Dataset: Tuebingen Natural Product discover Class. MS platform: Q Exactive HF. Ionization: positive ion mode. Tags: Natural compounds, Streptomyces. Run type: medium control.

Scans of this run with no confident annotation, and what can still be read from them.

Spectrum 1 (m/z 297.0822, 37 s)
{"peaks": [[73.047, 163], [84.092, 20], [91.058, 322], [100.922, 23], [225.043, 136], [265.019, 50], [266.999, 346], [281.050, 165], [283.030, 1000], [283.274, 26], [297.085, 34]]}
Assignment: Probably not a sample metabolite as such: iron adduct ion, FeC10H25O4S+. (p = 0.68)

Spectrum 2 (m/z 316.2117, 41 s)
{"peaks": [[62.061, 55, "C2H8NO+"], [81.070, 62, "C6H9+"], [84.081, 79, "C5H10N+"], [91.916, 36], [102.092, 1000, "C5H12NO+"], [115.039, 64, "C5H7O3+"], [123.117, 207, "C9H15+"], [181.932, 39], [200.809, 36], [316.212, 232, "C16H30NO5+ (precursor)"]]}
Assignment: Ion C16H30NO5+, likely [M+H]+ of C16H29NO5; structure open. Class: Fatty Acyls. (p = 0.89).
Possible structures for C16H29NO5 [M+H]+ (probability): COC(=O)CCC(=O)OCCN1C(C)(C)CC(O)CC1(C)C (11%); CC1(C)CC(OC(=O)CCCC(=O)O)CC(C)(C)N1CCO (in silico) (3%); COC(=O)CCC(=O)OC1CC(C)(C)N(CCO)C(C)(C)C1 (in silico) (3%); something else (83%)

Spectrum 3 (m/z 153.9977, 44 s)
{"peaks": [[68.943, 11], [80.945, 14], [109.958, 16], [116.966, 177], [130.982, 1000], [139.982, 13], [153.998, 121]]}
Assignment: Likely inorganic or metal-containing ion. (p = 0.80)

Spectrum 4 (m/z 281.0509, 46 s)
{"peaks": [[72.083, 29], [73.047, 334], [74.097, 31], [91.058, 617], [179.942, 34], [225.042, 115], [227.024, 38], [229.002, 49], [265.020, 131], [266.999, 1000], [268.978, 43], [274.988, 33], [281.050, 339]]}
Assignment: Likely siloxane background ion. (p = 0.95)

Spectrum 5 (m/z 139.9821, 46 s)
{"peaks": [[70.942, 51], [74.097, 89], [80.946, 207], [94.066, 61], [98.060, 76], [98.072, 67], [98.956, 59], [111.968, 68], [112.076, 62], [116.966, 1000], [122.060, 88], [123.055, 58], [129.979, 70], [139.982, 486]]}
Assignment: Likely inorganic or metal-containing ion. (p = 0.80)

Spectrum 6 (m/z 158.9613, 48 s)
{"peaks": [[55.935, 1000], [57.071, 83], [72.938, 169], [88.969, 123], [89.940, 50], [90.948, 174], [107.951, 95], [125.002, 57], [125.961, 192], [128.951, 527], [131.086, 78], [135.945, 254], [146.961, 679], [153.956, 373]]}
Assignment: Likely inorganic or metal-containing ion. (p = 0.80)

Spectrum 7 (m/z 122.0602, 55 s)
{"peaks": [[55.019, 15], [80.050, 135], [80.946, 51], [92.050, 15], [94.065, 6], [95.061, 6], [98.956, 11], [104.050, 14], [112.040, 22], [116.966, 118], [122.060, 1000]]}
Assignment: Best ion formula, uncertain: C7H8NO+.

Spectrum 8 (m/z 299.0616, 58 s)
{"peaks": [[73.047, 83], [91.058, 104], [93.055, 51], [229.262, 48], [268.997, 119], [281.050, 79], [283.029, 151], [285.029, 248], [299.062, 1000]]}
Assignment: Likely metal adduct ion. (p = 0.52)

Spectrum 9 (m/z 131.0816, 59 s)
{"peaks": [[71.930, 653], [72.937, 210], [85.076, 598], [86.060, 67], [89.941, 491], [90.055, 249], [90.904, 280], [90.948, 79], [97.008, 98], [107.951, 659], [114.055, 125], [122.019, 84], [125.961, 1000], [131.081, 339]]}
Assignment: Ion C5H11N2O2+, likely [M+H]+ of C5H10N2O2; structure open. Some main peaks are unassigned, so the spectrum may be mixed.

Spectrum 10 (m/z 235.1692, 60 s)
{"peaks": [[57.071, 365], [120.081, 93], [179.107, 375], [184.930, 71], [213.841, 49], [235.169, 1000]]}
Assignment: Neutral losses: C4H8 to 179.107.

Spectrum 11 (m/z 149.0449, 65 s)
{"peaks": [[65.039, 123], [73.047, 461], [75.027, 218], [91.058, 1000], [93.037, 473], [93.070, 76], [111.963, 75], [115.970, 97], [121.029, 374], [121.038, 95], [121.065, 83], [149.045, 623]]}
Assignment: Not annotated.

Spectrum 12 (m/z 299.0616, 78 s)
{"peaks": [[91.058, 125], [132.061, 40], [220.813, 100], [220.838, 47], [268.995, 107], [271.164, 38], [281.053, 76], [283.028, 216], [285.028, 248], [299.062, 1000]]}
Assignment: Likely metal adduct ion. (p = 0.52)

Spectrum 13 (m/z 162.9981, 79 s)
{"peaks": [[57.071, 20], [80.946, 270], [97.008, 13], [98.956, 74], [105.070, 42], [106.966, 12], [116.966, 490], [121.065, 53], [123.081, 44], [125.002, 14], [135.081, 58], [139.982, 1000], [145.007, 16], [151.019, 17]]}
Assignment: Likely inorganic or metal-containing ion. (p = 0.80)

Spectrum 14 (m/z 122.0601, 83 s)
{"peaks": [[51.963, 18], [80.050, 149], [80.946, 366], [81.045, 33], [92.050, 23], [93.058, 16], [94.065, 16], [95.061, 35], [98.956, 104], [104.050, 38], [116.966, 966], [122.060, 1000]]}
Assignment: Best ion formula, uncertain: C7H8NO+. Some main peaks are unassigned, so the spectrum may be mixed.

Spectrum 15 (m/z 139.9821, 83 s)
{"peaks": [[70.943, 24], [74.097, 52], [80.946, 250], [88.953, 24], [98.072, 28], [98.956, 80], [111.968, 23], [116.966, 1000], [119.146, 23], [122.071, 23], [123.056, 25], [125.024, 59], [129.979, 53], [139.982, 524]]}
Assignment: Likely inorganic or metal-containing ion. (p = 0.80)

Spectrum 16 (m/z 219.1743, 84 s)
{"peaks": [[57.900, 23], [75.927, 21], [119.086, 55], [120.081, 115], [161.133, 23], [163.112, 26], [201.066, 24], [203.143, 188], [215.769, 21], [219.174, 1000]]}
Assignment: Neutral losses: C4H8 to 163.112. By mass alone: 163.112 C11H15O+, 161.133 C12H17+, 119.086 C9H11+.

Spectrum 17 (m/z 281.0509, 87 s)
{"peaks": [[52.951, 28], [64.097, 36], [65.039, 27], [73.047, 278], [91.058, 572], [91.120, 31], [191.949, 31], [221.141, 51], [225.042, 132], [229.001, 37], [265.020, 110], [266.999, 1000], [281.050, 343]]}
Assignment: Likely siloxane background ion. (p = 0.95)

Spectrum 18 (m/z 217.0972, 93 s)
{"peaks": [[75.008, 21], [83.050, 31], [91.055, 1000, "C7H7+"], [111.044, 49, "C6H7O2+"], [120.081, 147, "C8H10N+ (C4H3NO2 lost)"], [126.042, 22], [134.096, 23], [144.081, 128, "C10H10N+ (C2H3NO2 lost)"], [155.070, 97], [161.108, 107, "C10H13N2+ (C2O2 lost)"], [172.075, 20], [173.080, 27], [189.102, 344, "C11H13N2O+ (CO lost)"], [217.099, 34, "C12H13N2O2+ (precursor)"]]}
Assignment: Tentatively Cyclo-(dehydroAla-Phe), C=C1NC(=O)C(Cc2ccccc2)NC1=O (C12H12N2O2, [M+H]+). (p = 0.62).
Possible structures for C12H12N2O2 [M+H]+ (probability): Cyclo-(dehydroAla-Phe), C=C1NC(=O)C(Cc2ccccc2)NC1=O (62%); something else (38%)

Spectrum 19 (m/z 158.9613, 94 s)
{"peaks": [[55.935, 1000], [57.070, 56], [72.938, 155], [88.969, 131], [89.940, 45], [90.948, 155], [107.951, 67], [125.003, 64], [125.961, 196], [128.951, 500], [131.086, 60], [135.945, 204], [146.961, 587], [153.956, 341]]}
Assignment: Likely inorganic or metal-containing ion. (p = 0.80)

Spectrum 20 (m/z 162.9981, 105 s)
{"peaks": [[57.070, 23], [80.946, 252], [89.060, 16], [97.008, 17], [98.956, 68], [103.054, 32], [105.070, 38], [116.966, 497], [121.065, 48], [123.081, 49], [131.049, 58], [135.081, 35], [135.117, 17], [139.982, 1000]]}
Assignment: Likely inorganic or metal-containing ion. (p = 0.80)

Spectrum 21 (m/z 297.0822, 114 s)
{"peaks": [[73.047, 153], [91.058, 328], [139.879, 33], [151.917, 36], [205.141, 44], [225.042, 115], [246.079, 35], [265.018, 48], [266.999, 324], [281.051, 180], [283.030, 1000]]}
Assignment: Probably not a sample metabolite as such: iron adduct ion, FeC10H25O4S+. (p = 0.68)

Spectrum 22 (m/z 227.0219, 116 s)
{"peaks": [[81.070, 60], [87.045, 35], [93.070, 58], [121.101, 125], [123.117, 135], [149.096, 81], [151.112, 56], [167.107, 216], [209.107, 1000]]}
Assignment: Unknown.

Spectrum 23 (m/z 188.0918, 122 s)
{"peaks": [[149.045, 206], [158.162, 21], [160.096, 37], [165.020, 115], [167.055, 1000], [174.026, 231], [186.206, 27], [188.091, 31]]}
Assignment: Likely siloxane background ion. (p = 0.95)

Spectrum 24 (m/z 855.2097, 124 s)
{"peaks": [[77.004, 33], [219.047, 106, "C6H12NaO7+"], [219.073, 44], [277.047, 965, "C15H10NaO4+"], [439.099, 1000]]}
Assignment: Ion formula C42H40NaO18+; adduct and structure open. Class: Anthracenes. (p = 0.97)

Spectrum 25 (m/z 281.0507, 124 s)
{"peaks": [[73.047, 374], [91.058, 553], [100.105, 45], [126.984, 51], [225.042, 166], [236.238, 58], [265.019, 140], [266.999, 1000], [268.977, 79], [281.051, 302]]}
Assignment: Likely siloxane background ion. (p = 0.95)

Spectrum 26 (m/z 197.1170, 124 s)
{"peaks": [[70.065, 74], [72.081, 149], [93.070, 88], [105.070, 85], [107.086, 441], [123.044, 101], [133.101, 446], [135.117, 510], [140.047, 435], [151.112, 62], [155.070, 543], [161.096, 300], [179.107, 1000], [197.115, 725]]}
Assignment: Neutral losses: H2O to 179.107, 2 H2O to 161.096, C3H6 to 155.070, CH2O2 + H2O to 133.101. By mass alone: 155.070 C8H11O3+, 151.112 C10H15O+, 135.117 C10H15+, 133.101 C10H13+, 107.086 C8H11+, 105.070 C8H9+, 93.070 C7H9+, 72.081 C4H10N+.

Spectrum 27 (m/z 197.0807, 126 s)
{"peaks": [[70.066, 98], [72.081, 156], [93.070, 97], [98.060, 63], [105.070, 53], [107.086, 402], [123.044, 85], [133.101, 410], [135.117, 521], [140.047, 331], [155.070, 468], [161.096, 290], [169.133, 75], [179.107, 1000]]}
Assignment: Ion formula C10H13O4+; adduct and structure open. A better scan would help confirm this.

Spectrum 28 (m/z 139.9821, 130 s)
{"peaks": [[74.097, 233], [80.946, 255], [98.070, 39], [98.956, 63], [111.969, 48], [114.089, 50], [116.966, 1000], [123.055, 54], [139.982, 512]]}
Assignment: Likely inorganic or metal-containing ion. (p = 0.80)

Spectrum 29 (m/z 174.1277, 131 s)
{"peaks": [[57.034, 16], [57.070, 53, "C4H9+"], [62.061, 27], [88.022, 31], [89.964, 17], [118.065, 86, "C8H8N+ (C4H8 lost)"], [132.081, 206, "C9H10N+ (C3H6 lost)"], [142.002, 14], [145.089, 42, "C10H11N+•"], [146.096, 22, "C10H12N+ (C2H4 lost)"], [158.097, 29, "C11H12N+ (CH4 lost)"], [159.103, 81], [169.034, 19], [174.128, 1000, "C12H16N+ (precursor)"]]}
Assignment: [M+H]+ of C12H15N; probably 2,2,4-Trimethyl-1,2-dihydroquinoline, CC1=CC(C)(C)Nc2ccccc21 or a near isomer. Class: Quinolines and derivatives. (p = 0.84).
Possible structures for C12H15N [M+H]+ (probability): 2,2,4-Trimethyl-1,2-dihydroquinoline, CC1=CC(C)(C)Nc2ccccc21 (44%); something else (56%)
